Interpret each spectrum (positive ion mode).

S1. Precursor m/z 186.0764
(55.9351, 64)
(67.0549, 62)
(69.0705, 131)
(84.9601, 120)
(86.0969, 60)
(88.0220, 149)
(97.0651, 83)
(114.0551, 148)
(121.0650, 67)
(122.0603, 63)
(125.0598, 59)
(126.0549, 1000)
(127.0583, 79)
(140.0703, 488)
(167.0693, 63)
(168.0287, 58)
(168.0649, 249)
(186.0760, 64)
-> Small ions: 125.0598 C7H9O2+, 122.0603 C7H8NO+, 121.0650 C8H9O+, 114.0551 C5H8NO2+, 97.0651 C6H9O+, 69.0705 C5H9+, 67.0549 C5H7+. No formula scored well. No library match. Observed at 8.4 min.

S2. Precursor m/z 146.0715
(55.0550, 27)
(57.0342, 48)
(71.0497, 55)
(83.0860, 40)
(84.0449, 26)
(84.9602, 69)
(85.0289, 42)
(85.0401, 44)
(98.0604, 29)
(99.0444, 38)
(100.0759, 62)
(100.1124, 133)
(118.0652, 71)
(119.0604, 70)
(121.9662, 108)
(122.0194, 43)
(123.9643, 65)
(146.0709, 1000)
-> Small ions: 119.0604 C7H7N2+, 118.0652 C8H8N+, 83.0860 C6H11+, 71.0497 C4H7O+, 55.0550 C4H7+. No formula scored well. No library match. Observed at 8.4 min.

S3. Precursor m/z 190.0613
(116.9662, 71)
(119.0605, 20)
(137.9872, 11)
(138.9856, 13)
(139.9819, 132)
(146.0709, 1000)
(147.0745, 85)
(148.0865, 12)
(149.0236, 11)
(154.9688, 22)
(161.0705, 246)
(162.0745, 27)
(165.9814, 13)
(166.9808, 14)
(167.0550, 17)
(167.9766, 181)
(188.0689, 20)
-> Small ions: 146.0709 C8H8N3+. No formula scored well. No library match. Observed at 8.5 min.

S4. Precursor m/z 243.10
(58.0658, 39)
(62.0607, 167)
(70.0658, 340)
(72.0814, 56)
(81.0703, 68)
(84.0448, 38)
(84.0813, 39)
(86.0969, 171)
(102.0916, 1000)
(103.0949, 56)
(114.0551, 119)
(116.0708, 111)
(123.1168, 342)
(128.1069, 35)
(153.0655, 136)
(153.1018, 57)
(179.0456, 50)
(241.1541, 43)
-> Small ions: 123.1168 C9H15+, 102.0916 C5H12NO+, 86.0969 C5H12N+, 81.0703 C6H9+, 72.0814 C4H10N+, 70.0658 C4H8N+, 62.0607 C2H8NO+. Commonly read as 86.0969 (leucine or isoleucine immonium), 70.0658 (proline immonium), though other structures fit. No formula scored well. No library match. Observed at 8.5 min.

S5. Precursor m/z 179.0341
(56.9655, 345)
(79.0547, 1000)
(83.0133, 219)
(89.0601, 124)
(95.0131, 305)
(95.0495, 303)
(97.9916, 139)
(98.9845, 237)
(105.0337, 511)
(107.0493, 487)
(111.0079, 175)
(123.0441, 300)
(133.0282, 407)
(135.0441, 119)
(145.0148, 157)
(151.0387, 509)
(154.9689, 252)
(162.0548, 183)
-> Small ions: 123.0441 C7H7O2+, 111.0079 C5H3O3+, 107.0493 C7H7O+, 95.0131 C5H3O2+, 83.0133 C4H3O2+. No formula scored well. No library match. Observed at 8.5 min.

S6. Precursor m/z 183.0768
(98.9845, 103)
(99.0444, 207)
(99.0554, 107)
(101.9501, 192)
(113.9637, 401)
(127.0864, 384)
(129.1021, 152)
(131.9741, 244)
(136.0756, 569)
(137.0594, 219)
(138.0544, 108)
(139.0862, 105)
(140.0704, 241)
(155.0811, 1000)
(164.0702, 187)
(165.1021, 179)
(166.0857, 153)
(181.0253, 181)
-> Small ions: 99.0554 C4H7N2O+, 99.0444 C5H7O2+. No formula scored well. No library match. Observed at 8.5 min.

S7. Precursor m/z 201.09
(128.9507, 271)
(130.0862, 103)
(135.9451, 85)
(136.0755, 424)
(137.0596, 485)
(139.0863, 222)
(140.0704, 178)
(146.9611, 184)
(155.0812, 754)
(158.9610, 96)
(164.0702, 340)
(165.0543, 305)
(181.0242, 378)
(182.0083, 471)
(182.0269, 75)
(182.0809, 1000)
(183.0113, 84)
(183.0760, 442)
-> No formula scored well. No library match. Observed at 8.5 min.

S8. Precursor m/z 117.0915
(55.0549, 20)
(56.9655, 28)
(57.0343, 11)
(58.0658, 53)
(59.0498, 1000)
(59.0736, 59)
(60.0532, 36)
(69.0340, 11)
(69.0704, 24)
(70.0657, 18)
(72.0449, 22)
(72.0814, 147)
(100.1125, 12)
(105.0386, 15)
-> Possibly a dimer of the ion at 59.0498. Small ions: 72.0814 C4H10N+, 59.0498 C3H7O+, 58.0658 C3H8N+. No formula scored well. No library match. Observed at 8.5 min.

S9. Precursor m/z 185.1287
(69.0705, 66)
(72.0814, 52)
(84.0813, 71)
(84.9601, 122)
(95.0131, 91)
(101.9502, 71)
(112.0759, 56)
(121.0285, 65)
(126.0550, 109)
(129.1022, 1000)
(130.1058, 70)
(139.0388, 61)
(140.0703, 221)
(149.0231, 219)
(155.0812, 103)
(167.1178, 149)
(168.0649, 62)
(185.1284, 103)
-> Small ions: 112.0759 C6H10NO+, 84.0813 C5H10N+, 72.0814 C4H10N+, 69.0705 C5H9+. No formula scored well. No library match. Observed at 8.5 min.

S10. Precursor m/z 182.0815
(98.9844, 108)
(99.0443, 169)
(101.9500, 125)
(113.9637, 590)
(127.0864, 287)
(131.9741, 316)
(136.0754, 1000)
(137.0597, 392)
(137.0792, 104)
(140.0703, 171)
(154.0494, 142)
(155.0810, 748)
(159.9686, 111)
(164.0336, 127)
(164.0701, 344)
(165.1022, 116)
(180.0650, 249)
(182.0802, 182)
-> Small ions: 99.0443 C5H7O2+. No formula scored well. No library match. Observed at 8.5 min.

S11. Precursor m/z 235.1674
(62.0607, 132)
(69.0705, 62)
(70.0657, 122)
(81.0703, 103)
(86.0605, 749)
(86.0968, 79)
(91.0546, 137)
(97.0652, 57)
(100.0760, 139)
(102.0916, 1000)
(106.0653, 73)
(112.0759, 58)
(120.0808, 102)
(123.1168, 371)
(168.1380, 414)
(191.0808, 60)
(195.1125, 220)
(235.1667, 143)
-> Small ions: 123.1168 C9H15+, 102.0916 C5H12NO+, 100.0760 C5H10NO+, 97.0652 C6H9O+, 86.0968 C5H12N+, 86.0605 C4H8NO+, 81.0703 C6H9+, 70.0657 C4H8N+, 69.0705 C5H9+, 62.0607 C2H8NO+. No formula scored well. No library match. Observed at 8.5 min.

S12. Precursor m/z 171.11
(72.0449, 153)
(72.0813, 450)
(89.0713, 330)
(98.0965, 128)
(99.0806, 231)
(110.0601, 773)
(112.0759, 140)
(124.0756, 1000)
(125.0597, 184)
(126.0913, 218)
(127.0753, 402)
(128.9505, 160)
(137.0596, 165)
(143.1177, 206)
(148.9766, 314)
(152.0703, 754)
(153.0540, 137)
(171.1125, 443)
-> Small ions: 89.0713 C3H9N2O+, 72.0813 C4H10N+. No formula scored well. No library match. Observed at 8.5 min.

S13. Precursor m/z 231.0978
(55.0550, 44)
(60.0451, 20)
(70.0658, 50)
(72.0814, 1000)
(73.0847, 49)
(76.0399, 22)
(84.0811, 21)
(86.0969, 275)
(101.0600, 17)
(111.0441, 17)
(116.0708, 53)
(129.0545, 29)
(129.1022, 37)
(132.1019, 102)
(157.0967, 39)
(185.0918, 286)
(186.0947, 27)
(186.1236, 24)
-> Small ions: 116.0708 C5H10NO2+, 86.0969 C5H12N+, 72.0814 C4H10N+. Commonly read as 86.0969 (leucine or isoleucine immonium), though other structures fit. No formula scored well. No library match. Observed at 8.5 min.

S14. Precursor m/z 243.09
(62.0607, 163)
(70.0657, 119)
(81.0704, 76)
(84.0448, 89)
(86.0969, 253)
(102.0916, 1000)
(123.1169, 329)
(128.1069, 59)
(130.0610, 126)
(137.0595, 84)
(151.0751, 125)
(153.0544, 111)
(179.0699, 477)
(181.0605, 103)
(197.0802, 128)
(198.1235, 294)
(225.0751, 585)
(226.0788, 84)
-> Small ions: 123.1169 C9H15+, 102.0916 C5H12NO+, 86.0969 C5H12N+, 84.0448 C4H6NO+, 81.0704 C6H9+, 70.0657 C4H8N+, 62.0607 C2H8NO+. Commonly read as 86.0969 (leucine or isoleucine immonium), though other structures fit. No formula scored well. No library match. Observed at 8.5 min.

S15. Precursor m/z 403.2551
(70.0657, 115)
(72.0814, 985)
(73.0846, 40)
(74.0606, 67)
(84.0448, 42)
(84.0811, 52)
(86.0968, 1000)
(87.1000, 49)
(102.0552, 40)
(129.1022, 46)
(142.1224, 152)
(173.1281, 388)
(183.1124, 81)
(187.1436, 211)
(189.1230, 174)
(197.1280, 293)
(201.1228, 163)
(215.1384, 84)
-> Small ions: 86.0968 C5H12N+, 84.0811 C5H10N+, 74.0606 C3H8NO+, 72.0814 C4H10N+, 70.0657 C4H8N+. Commonly read as 86.0968 (leucine or isoleucine immonium), though other structures fit. No formula scored well. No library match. Observed at 8.5 min.

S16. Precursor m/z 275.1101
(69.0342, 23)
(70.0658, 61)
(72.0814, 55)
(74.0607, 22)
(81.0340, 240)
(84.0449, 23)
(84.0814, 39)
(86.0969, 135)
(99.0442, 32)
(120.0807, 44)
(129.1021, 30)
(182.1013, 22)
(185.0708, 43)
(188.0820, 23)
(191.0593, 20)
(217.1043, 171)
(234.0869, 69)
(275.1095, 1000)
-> Small ions: 120.0807 C8H10N+, 99.0442 C5H7O2+, 86.0969 C5H12N+, 84.0814 C5H10N+, 84.0449 C4H6NO+, 81.0340 C5H5O+, 74.0607 C3H8NO+, 72.0814 C4H10N+, 70.0658 C4H8N+, 69.0342 C4H5O+. Commonly read as 120.0807 (phenylalanine immonium), 86.0969 (leucine or isoleucine immonium), 84.0814 (lysine or pipecolate immonium), though other structures fit. No formula scored well. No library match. Observed at 8.5 min.

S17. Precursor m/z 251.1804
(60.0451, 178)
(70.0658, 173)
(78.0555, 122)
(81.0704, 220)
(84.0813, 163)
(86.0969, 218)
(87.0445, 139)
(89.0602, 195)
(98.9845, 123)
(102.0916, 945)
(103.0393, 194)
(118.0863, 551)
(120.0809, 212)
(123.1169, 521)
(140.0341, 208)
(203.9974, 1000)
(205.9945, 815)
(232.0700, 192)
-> Small ions: 118.0863 C5H12NO2+, 102.0916 C5H12NO+, 89.0602 C4H9O2+, 86.0969 C5H12N+, 81.0704 C6H9+, 78.0555 C2H8NO2+, 60.0451 C2H6NO+. Commonly read as 89.0602 (polyethylene glycol unit), 86.0969 (leucine or isoleucine immonium), though other structures fit. No formula scored well. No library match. Observed at 8.5 min.

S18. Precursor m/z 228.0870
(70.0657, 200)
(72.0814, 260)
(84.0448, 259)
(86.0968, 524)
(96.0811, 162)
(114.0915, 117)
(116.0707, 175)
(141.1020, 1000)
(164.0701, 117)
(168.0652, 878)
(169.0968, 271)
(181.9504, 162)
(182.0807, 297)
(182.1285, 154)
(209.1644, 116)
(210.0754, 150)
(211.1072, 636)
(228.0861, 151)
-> Small ions: 116.0707 C5H10NO2+, 114.0915 C6H12NO+, 96.0811 C6H10N+, 86.0968 C5H12N+, 84.0448 C4H6NO+, 72.0814 C4H10N+, 70.0657 C4H8N+. Commonly read as 86.0968 (leucine or isoleucine immonium), 84.0448 (glutamate or glutamine fragment), 70.0657 (proline immonium), though other structures fit. No formula scored well. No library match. Observed at 8.6 min.

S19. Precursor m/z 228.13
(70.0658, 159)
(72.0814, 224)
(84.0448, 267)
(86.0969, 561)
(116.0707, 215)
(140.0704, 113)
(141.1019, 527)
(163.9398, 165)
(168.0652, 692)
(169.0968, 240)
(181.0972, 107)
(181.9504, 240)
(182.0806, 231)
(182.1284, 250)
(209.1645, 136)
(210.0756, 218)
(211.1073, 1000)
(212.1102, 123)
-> Small ions: 116.0707 C5H10NO2+. No formula scored well. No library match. Observed at 8.6 min.

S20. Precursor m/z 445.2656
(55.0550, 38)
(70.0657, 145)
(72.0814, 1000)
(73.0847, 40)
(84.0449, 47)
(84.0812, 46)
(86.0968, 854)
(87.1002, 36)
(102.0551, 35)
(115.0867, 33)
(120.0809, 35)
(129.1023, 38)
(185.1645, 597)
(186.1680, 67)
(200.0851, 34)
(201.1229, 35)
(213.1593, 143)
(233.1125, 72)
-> Small ions: 86.0968 C5H12N+, 72.0814 C4H10N+, 70.0657 C4H8N+. Commonly read as 86.0968 (leucine or isoleucine immonium), though other structures fit. No formula scored well. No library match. Observed at 8.6 min.

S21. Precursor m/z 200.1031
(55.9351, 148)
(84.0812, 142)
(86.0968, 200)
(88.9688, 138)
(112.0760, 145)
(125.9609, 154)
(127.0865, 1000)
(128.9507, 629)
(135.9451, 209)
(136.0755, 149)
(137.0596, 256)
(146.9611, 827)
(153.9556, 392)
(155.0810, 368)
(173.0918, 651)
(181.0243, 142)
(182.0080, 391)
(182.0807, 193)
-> Small ions: 173.0918 C7H13N2O3+, 112.0760 C6H10NO+, 86.0968 C5H12N+, 84.0812 C5H10N+. Commonly read as 86.0968 (leucine or isoleucine immonium), though other structures fit. No formula scored well. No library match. Observed at 8.6 min.

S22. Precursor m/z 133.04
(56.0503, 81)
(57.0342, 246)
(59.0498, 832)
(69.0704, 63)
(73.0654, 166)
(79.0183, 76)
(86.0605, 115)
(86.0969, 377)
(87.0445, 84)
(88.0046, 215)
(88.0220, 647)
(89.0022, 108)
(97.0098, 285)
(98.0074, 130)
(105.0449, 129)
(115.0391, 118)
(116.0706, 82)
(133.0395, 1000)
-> Small ions: 105.0449 C6H5N2+, 79.0183 C5H3O+, 69.0704 C5H9+, 56.0503 C3H6N+. No formula scored well. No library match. Observed at 8.6 min.

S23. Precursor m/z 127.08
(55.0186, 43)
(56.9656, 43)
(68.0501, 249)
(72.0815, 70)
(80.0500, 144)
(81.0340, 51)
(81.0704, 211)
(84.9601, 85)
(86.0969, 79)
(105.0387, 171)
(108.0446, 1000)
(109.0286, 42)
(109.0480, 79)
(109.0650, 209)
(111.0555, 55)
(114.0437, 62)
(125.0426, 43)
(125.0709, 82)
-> No formula scored well. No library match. Observed at 8.6 min.

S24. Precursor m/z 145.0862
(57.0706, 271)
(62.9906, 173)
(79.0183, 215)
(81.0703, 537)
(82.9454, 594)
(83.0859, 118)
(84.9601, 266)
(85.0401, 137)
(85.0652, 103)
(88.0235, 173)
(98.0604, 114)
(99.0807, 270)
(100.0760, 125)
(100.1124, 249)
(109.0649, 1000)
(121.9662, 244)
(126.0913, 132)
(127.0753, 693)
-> Small ions: 100.0760 C5H10NO+, 99.0807 C6H11O+, 98.0604 C5H8NO+, 85.0652 C5H9O+, 85.0401 C3H5N2O+, 83.0859 C6H11+, 81.0703 C6H9+, 57.0706 C4H9+. No formula scored well. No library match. Observed at 8.6 min.

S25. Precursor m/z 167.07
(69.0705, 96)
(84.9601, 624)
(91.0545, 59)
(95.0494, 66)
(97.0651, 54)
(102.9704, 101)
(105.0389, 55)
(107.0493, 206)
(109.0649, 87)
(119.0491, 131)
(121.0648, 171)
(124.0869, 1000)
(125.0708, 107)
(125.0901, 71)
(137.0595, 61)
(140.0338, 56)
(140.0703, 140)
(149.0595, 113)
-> Small ions: 109.0649 C7H9O+, 107.0493 C7H7O+, 97.0651 C6H9O+, 95.0494 C6H7O+, 91.0545 C7H7+, 69.0705 C5H9+. No formula scored well. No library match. Observed at 8.6 min.

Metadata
Sample origin: Nostoc punctiforme
Instrument: Q Exactive
Preparation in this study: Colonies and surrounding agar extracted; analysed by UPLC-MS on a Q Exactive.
Sample metadata: genotype: wild type; medium: BG110 agar (no nitrogen); strain: ATCC 29133 (PCC 73102); extract: colony and surrounding agar
Study: Nostoc punctiforme ATCC 29133
